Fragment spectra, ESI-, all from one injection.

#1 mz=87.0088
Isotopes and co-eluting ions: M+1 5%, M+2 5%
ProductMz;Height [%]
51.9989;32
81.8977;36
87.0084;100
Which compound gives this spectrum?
Composition C3H3O3-; not identified further. This scan alone may not settle the call. Observed at 12.5 min. Energy setting: 35.

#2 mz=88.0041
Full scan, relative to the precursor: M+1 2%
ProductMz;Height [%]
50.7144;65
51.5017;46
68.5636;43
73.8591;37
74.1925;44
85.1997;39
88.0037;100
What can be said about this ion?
Tentative composition C2H2NO3-. This scan alone may not settle the call. Some main peaks are unassigned, so the spectrum may be mixed. Observed at 12.5 min. Energy setting: 35.

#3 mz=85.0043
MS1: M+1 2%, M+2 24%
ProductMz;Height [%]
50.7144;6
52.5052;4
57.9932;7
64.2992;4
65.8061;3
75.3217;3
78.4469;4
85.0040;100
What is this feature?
Composition C2HN2O2-; not identified further. This scan alone may not settle the call. Observed at 12.5 min. Energy setting: 35.

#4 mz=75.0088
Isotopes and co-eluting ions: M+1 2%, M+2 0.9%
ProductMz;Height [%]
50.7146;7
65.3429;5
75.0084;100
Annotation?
Composition C2H3O3-; not identified further. This scan alone may not settle the call. Observed at 12.5 min. Energy setting: 35.

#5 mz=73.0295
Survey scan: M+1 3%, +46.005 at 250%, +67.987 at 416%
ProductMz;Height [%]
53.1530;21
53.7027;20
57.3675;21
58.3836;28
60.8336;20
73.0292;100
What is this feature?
Composition C3H5O2-; not identified further. May be an in-source fragment. Observed at 12.6 min. Energy setting: 35.

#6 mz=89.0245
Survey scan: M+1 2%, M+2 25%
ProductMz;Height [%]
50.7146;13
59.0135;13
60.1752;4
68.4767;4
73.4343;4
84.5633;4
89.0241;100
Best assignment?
Composition C3H5O3-; not identified further. This scan alone may not settle the call. Observed at 12.6 min. Energy setting: 35.

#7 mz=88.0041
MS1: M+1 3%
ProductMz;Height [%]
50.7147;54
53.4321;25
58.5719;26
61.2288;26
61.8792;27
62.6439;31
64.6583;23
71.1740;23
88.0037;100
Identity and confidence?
Composition C2H2NO3-; not identified further. This scan alone may not settle the call. Some main peaks are unassigned, so the spectrum may be mixed. Observed at 12.6 min. Energy setting: 35.

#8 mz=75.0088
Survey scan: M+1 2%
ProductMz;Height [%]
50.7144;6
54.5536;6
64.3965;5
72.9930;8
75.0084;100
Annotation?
Composition C2H3O3-; not identified further. This scan alone may not settle the call. Observed at 12.6 min. Energy setting: 35.

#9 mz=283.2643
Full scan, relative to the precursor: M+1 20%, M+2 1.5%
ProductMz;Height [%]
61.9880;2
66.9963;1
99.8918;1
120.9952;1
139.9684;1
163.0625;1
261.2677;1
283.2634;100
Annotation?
Tentative composition C18H35O2-. Observed at 12.7 min. Energy setting: 35.

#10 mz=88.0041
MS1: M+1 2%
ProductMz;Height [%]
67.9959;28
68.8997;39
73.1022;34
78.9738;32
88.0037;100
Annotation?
Composition C2H2NO3-; not identified further. Observed at 12.7 min. Energy setting: 35.

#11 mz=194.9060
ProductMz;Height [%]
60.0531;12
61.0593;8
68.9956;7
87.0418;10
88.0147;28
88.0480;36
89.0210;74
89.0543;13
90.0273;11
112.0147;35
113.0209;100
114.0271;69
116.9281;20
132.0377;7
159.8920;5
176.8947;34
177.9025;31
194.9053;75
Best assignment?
Reads as metal adduct ion. Estimated probability 0.85. The spectrum may be mixed. Observed at 12.7 min. Energy setting: 35.

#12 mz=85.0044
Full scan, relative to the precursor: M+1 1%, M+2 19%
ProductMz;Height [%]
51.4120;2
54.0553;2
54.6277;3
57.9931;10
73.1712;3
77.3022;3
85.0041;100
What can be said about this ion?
Likely formula C2H2N2O2 ([M-H]-, ion C2HN2O2-). Observed at 12.7 min. Energy setting: 35.

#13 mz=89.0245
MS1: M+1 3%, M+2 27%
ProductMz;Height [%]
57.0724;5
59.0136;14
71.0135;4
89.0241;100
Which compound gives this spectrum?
Likely formula C3H6O3 ([M-H]-, ion C3H5O3-). Estimated probability 0.89. Observed at 12.7 min. Energy setting: 35.
Fragment ions: 59.0136: C2H3O2- (CH2O lost); 71.0135: C3H3O2- (H2O lost); 89.0241: C3H5O3- precursor
Structure candidates for C3H6O3 [M-H]-, most likely first: cyclopropane-1,1,2-triol, OC1CC1(O)O: 26%; Dihydroxyacetone, O=C(CO)CO: 11%; 3-hydroxypropionic acid, O=C(O)CCO: 10%; other: 53%

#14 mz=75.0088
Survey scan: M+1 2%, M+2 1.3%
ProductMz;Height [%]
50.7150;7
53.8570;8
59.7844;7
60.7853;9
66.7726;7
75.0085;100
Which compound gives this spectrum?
Composition C2H3O3-; not identified further. This scan alone may not settle the call. Observed at 12.7 min. Energy setting: 35.

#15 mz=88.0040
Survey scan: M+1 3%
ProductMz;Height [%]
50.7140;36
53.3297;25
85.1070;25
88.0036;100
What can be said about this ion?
Composition C2H2NO3-; not identified further. This scan alone may not settle the call. Observed at 12.7 min. Energy setting: 35.

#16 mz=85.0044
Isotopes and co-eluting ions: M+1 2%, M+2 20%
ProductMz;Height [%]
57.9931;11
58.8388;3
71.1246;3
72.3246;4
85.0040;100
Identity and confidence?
Likely formula C2H2N2O2 ([M-H]-, ion C2HN2O2-). This scan alone may not settle the call. Estimated probability 0.93. Observed at 12.8 min. Energy setting: 35.
Fragment ions: 57.9931: CNO2- (HCN lost); 85.0040: C2HN2O2- precursor
Structure candidates for C2H2N2O2 [M-H]-, most likely first: 1-cyano-N-hydroxyformamide, N#CC(=O)NO: 5%; 1,2,4-oxadiazol-3-one, O=c1nco[nH]1: 4%; 1,2,5-oxadiazol-3-one, Oc1cnon1 (in silico): 3%; other: 88%

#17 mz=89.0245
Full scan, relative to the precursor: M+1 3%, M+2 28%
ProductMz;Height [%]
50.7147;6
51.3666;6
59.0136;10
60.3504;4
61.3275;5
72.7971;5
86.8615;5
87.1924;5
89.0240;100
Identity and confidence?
Composition C3H5O3-; not identified further. This scan alone may not settle the call. Observed at 12.8 min. Energy setting: 35.

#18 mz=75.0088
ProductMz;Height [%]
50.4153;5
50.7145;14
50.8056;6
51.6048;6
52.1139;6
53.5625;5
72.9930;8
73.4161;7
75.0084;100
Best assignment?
Composition C2H3O3-; not identified further. This scan alone may not settle the call. Observed at 12.8 min. Energy setting: 35.

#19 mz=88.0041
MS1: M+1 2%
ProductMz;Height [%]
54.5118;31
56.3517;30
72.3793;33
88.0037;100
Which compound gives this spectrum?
Tentative composition C2H2NO3-. This scan alone may not settle the call. Observed at 12.8 min. Energy setting: 35.

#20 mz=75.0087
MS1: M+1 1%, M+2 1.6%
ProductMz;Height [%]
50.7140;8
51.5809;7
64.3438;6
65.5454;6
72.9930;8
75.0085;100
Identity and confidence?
Composition C2H3O3-; not identified further. This scan alone may not settle the call. Observed at 12.9 min. Energy setting: 35.

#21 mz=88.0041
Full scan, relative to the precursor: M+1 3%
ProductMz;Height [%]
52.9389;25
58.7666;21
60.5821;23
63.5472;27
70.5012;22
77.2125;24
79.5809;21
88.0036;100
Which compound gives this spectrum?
Composition C2H2NO3-; not identified further. This scan alone may not settle the call. Some main peaks are unassigned, so the spectrum may be mixed. Observed at 12.9 min. Energy setting: 35.

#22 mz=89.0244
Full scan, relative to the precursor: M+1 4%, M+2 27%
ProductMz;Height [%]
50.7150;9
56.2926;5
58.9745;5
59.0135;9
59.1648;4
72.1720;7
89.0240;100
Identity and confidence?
Composition C3H5O3-; not identified further. This scan alone may not settle the call. Observed at 12.9 min. Energy setting: 35.

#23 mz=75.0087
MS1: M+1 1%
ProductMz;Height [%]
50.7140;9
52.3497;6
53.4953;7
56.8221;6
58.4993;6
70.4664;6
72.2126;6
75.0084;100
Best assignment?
Composition C2H3O3-; not identified further. This scan alone may not settle the call. Observed at 13.0 min. Energy setting: 35.

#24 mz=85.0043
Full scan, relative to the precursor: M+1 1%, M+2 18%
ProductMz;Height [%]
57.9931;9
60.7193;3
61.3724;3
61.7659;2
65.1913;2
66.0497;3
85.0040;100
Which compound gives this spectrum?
Composition C2HN2O2-; not identified further. This scan alone may not settle the call. Observed at 13.0 min. Energy setting: 35.

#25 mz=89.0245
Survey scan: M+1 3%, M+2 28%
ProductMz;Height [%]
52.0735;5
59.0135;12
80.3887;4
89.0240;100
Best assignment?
Likely formula C3H6O3 ([M-H]-, ion C3H5O3-). This scan alone may not settle the call. Estimated probability 0.83. Observed at 13.0 min. Energy setting: 35.
Fragment ions: 59.0135: C2H3O2- (CH2O lost); 89.0240: C3H5O3- precursor
Structure candidates for C3H6O3 [M-H]-, most likely first: cyclopropane-1,1,2-triol, OC1CC1(O)O: 25%; Dihydroxyacetone, O=C(CO)CO: 10%; 3-(hydroxymethyl)oxiran-2-ol, OCC1OC1O: 10%; other: 55%

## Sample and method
Organism or sample type: Homo sapiens
Mass spectrometer: Thermo Orbitrap Fusion Lumos Tribrid
Sample metadata: clinical group: leukemia; material: pre-infusion CD19 CAR-T cells; method: HILIC negative mode; sample source: CAR-T cells; outcome: Short term responders
Dataset: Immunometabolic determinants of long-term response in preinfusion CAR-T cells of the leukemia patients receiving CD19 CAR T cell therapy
